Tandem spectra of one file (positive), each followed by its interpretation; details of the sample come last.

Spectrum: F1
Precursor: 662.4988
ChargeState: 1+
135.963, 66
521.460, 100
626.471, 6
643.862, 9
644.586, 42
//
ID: Reads as inorganic or metal-containing ion. A better scan would help confirm this. Elutes at 1196 s.

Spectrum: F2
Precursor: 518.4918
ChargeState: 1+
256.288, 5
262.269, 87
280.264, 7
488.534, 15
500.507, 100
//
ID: Tentative composition C34H64NO2+. A better scan would help confirm this. Much of the strong signal is not assigned to this ion. Elutes at 1215 s.

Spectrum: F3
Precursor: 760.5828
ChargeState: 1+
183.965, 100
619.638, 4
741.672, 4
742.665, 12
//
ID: Tentative composition C42H83NO8P+. A better scan would help confirm this. Elutes at 1206 s.

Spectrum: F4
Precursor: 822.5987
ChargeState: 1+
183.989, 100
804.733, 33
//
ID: Tentative composition C47H85NO8P+. A better scan would help confirm this. Elutes at 1206 s.

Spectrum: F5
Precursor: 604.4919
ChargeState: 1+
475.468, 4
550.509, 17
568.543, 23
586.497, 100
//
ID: Composition C37H66NO5+; not identified further. A better scan would help confirm this. Much of the strong signal is not assigned to this ion. Elutes at 1212 s.

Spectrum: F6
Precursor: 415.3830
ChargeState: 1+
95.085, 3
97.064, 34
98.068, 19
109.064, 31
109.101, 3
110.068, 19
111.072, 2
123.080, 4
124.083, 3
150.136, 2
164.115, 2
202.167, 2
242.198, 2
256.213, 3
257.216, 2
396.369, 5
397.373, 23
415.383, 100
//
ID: Neutral losses: H2O to 397.373. Small ions: 109.101 C8H13+, 95.085 C7H11+. Elutes at 1217 s.

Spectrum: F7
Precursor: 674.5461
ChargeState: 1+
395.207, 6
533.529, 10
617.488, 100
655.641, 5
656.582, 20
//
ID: Tentative composition C38H77NO6P+. A better scan would help confirm this. Elutes at 1213 s.
Peak formulas, by exact mass: 533.529 = C36H69O2+; 617.488 = C35H70O6P+ (loss of C3H7N)

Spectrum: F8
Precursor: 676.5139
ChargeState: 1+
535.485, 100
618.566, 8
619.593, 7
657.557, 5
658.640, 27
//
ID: Reads as inorganic or metal-containing ion. A better scan would help confirm this. Elutes at 1219 s.

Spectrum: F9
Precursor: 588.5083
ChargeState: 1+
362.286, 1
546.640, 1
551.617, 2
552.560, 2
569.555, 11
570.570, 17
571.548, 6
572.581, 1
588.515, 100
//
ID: Reads as inorganic or metal-containing ion. A better scan would help confirm this. Elutes at 1204 s.

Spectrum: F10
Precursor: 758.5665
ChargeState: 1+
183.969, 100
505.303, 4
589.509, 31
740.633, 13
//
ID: Composition C42H81NO8P+; not identified further. A better scan would help confirm this. Much of the strong signal is not assigned to this ion. Elutes at 1197 s.

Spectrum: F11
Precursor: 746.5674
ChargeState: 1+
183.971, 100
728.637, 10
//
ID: Tentative composition C41H81NO8P+. A better scan would help confirm this. Much of the strong signal is not assigned to this ion. Elutes at 1208 s.

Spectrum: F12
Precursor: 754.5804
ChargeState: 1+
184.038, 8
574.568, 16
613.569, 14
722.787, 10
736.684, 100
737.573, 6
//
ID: Tentative composition C43H80NO9+. This ion alone may not settle the call. Much of the strong signal is not assigned to this ion. Elutes at 1193 s.

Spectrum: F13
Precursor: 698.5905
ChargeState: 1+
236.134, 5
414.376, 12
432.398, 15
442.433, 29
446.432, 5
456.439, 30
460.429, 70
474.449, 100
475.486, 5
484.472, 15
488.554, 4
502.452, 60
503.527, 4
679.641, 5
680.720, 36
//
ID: Composition C41H80NO7+; not identified further. A better scan would help confirm this. Elutes at 1217 s.

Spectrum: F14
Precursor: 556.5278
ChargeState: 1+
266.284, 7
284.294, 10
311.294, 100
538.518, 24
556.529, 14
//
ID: C34H70NO4+; most likely C34H69NO4 as [M+H]+. No structure assigned. Elutes at 1219 s.
Peak formulas, by exact mass: 266.284 = C18H36N+; 284.294 = C18H38NO+; 311.294 = C20H39O2+; 538.518 = C34H68NO3+ (loss of H2O); 556.529 = C34H70NO4+ (precursor)

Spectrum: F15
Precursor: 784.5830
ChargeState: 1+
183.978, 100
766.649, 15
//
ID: Likely the lipid PC 36:3 (C44H82NO8P, [M+H]+). Elutes at 1210 s.

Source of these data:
Source given for the study: soil microbial community
MS platform: LTQ Orbitrap Velos Pro
Time: 180 min after wet-up
Method: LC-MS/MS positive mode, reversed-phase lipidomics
Material: arid grassland soil
Treatment: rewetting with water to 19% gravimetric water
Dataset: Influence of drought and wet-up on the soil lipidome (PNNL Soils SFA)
